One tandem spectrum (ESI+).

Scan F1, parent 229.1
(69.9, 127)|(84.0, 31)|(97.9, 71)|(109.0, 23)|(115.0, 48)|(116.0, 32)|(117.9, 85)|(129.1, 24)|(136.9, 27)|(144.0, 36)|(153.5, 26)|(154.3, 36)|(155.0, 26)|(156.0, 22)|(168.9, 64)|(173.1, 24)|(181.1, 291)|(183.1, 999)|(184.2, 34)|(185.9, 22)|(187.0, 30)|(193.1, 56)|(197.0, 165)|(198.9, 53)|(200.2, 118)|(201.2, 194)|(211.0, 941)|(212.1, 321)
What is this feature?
Tentative composition C14H17N2O+. The call may need more than this one scan. It comes off at 25 s.

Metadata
Study organism: Staphylococcus aureus
Acquired on: LTQ Orbitrap XL
Preparation in this study: Staphylococcus aureus culture extracts analysed by UPLC-MS on an LTQ Orbitrap XL.
Project: Targeted and Untargeted Analysis of Secondary Metabolites to Monitor Growth and Quorum Sensing Inhibition for Methicillin-resistant Staphylococcus aureus (MRSA)
Accession: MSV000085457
